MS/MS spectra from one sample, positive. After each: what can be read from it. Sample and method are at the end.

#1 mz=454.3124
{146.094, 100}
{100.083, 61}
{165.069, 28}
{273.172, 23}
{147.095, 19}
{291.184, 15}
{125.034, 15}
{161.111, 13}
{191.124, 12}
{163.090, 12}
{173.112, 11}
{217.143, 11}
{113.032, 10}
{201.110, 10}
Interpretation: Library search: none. Formula: undetermined. Observed at 1.2 min.

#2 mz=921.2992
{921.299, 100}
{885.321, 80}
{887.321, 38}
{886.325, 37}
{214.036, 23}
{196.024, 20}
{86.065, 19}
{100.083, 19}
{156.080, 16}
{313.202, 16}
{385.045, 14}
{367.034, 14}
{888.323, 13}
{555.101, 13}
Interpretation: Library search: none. Formula: undetermined. Losses from the precursor: HCl to 885.321. Observed at 0.6 min.

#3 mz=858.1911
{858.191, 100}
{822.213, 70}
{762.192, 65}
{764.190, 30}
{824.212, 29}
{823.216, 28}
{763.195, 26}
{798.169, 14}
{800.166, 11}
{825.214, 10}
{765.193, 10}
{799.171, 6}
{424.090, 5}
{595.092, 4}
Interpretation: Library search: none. Formula: undetermined. Losses from the precursor: HCl to 822.213, C2H4O2 to 798.169. Observed at 1.2 min.

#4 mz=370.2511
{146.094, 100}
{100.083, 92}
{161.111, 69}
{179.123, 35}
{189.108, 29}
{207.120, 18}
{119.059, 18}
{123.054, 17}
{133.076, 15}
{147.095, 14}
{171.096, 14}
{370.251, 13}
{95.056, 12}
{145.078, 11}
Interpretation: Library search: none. Formula: undetermined. Low-mass fragments fit 133.076 C8H9N2+. Observed at 0.8 min.

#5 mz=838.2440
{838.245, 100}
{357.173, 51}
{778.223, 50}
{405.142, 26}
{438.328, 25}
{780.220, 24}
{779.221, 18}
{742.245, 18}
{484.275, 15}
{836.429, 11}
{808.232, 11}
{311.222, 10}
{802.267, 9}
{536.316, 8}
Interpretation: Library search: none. Formula: undetermined. Losses from the precursor: CH2O to 808.232, HCl to 802.267, C2H4O2 to 778.223. Observed at 1.4 min.

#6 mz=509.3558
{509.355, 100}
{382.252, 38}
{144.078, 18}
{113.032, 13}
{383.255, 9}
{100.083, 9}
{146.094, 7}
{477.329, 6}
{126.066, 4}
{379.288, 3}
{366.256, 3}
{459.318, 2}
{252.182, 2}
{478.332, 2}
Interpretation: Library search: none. Formula: undetermined. Losses from the precursor: CH4O to 477.329. Low-mass fragments fit 126.066 C5H8N3O+. Observed at 0.7 min.

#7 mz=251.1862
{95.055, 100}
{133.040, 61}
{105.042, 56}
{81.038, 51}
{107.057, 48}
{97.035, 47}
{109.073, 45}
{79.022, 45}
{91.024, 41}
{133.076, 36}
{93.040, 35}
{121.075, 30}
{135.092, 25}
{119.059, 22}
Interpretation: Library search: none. Formula: undetermined. Low-mass fragments fit 135.092 C8H11N2+, 133.076 C8H9N2+. Observed at 1.7 min.

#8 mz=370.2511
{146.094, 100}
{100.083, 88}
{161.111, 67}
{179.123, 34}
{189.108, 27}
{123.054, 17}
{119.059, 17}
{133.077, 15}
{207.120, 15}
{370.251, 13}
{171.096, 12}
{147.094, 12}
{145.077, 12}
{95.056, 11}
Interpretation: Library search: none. Formula: undetermined. Observed at 0.8 min.

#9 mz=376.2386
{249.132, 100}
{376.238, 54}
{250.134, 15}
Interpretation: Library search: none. Formula: undetermined. Observed at 1.2 min.

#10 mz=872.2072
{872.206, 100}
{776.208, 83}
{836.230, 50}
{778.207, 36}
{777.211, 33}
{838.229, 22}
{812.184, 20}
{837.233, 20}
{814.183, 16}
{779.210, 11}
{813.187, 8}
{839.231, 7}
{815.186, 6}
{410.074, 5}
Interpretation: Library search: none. Formula: undetermined. Losses from the precursor: HCl to 836.230, C2H4O2 to 812.184. Observed at 1.6 min.

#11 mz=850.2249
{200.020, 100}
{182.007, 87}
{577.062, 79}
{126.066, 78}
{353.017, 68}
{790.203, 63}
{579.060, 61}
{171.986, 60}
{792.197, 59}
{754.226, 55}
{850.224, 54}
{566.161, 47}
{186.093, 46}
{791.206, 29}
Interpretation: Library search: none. Formula: undetermined. Losses from the precursor: C2H4O2 to 790.203. Low-mass fragments fit 126.066 C5H8N3O+. Observed at 1.6 min.

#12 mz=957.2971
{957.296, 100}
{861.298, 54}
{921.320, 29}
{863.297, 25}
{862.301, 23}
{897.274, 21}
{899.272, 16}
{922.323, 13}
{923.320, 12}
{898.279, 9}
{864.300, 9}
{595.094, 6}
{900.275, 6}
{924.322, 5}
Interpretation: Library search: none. Formula: undetermined. Losses from the precursor: HCl to 921.320, C2H4O2 to 897.274. Observed at 0.7 min.

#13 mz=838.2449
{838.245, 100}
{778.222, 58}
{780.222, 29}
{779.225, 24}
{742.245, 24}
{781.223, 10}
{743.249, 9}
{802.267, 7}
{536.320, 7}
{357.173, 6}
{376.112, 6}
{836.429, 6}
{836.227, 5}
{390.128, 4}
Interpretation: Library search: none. Formula: undetermined. Losses from the precursor: HCl to 802.267, C2H4O2 to 778.222. Observed at 1.4 min.

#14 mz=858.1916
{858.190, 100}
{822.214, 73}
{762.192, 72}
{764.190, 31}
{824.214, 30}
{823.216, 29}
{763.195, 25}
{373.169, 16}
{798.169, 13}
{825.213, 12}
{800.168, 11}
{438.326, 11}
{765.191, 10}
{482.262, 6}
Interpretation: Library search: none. Formula: undetermined. Losses from the precursor: HCl to 822.214, C2H4O2 to 798.169. Observed at 1.3 min.

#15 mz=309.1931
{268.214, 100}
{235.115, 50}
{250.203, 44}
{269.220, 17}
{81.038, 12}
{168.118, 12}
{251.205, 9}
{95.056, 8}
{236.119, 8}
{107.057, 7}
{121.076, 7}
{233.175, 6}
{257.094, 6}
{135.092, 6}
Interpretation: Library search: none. Formula: undetermined. Low-mass fragments fit 135.092 C8H11N2+, 121.076 C7H9N2+. Observed at 1.7 min.

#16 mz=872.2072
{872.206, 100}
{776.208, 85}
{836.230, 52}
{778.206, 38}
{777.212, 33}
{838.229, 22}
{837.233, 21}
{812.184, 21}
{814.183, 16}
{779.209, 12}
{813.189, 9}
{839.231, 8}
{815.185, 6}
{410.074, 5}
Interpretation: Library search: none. Formula: undetermined. Losses from the precursor: HCl to 836.230, C2H4O2 to 812.184. Observed at 1.6 min.

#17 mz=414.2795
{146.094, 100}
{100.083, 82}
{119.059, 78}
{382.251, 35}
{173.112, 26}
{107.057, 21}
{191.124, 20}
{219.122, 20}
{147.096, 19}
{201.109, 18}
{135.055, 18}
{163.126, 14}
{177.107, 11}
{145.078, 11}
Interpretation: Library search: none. Formula: undetermined. Observed at 1.0 min.

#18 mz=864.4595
{864.459, 100} = C44H67N5NaO9S+ (precursor)
{761.448, 51}
{762.453, 24}
{479.285, 10}
{816.487, 7} = C44H67N5NaO8+ loss of OS
{763.453, 6}
{609.269, 5}
{621.326, 5}
{817.492, 3}
{724.339, 3} = C37H50N5O8S+
{818.479, 3}
{210.041, 3}
{480.290, 3}
{357.172, 2}
Interpretation: Best ion formula, uncertain: C44H67N5NaO9S+. Observed at 1.6 min.

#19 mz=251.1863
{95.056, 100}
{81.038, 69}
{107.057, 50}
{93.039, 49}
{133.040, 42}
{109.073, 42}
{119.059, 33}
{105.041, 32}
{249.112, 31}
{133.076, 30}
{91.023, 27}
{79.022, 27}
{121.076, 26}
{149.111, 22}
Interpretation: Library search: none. Formula: undetermined. Low-mass fragments fit 133.076 C8H9N2+, 121.076 C7H9N2+. Observed at 1.7 min.

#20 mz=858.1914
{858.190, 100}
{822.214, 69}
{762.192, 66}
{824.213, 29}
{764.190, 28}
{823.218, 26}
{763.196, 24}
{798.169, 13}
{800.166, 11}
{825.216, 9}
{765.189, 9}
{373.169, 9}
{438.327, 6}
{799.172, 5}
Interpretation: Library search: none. Formula: undetermined. Losses from the precursor: HCl to 822.214, C2H4O2 to 798.169. Observed at 1.3 min.

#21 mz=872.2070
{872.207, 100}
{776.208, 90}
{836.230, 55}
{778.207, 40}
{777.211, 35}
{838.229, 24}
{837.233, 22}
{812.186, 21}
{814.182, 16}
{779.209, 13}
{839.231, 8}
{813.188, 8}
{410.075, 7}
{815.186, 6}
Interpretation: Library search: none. Formula: undetermined. Losses from the precursor: HCl to 836.230, C2H4O2 to 812.186. Observed at 1.7 min.

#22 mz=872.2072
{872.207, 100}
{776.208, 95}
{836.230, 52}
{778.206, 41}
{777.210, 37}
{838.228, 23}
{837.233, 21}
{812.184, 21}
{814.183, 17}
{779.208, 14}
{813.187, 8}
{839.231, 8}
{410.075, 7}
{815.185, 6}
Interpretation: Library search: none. Formula: undetermined. Losses from the precursor: HCl to 836.230, C2H4O2 to 812.184. Observed at 1.7 min.

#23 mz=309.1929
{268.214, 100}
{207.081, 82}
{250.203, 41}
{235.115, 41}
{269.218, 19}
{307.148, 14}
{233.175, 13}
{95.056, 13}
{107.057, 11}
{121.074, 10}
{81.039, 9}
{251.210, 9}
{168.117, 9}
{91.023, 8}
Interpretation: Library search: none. Formula: undetermined. Observed at 1.8 min.

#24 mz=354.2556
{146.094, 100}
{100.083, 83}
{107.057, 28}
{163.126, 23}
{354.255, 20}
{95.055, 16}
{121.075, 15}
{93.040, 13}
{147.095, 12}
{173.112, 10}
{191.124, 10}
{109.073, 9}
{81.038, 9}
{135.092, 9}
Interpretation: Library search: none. Formula: undetermined. Low-mass fragments fit 135.092 C8H11N2+. Observed at 1.2 min.

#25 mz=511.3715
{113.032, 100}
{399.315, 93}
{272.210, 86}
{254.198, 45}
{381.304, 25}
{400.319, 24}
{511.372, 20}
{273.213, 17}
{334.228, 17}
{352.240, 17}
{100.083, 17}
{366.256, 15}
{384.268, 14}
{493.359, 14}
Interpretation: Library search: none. Formula: undetermined. Losses from the precursor: H2O to 493.359. Observed at 1.5 min.

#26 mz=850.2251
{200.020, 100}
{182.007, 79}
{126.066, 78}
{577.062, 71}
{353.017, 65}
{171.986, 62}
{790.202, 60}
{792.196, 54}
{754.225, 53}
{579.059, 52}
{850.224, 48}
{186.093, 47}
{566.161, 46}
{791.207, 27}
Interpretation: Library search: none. Formula: undetermined. Losses from the precursor: C2H4O2 to 790.202. Low-mass fragments fit 126.066 C5H8N3O+. Observed at 1.7 min.

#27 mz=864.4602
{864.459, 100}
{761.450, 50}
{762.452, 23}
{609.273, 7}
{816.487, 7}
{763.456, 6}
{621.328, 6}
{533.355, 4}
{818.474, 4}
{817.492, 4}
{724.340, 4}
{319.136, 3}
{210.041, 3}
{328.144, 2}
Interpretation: Best ion formula, uncertain: C44H67N5NaO9S+. Observed at 1.5 min.

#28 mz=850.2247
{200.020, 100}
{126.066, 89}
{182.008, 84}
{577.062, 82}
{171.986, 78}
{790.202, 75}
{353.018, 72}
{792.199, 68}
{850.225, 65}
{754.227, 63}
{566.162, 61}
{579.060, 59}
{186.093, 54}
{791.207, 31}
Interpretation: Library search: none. Formula: undetermined. Losses from the precursor: C2H4O2 to 790.202. Low-mass fragments fit 126.066 C5H8N3O+. Observed at 1.7 min.

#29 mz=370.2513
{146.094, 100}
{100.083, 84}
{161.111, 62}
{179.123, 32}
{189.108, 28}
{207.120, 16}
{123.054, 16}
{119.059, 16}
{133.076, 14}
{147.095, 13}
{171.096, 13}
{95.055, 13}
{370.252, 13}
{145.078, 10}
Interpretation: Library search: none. Formula: undetermined. Low-mass fragments fit 133.076 C8H9N2+. Observed at 0.8 min.

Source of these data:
Source: Moorena bouillonii
MS platform: impact HD
Study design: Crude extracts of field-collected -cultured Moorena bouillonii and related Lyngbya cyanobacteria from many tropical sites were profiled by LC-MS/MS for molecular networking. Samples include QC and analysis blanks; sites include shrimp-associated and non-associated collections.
Material: cyanobacterial biomass
Setting: Guam
Latitude and longitude as deposited: 13.65 N, 144.85 E
Extract: dichloromethane-methanol (2:1)
Shrimp association: shrimp
Title: Moorena bouillonii extracts
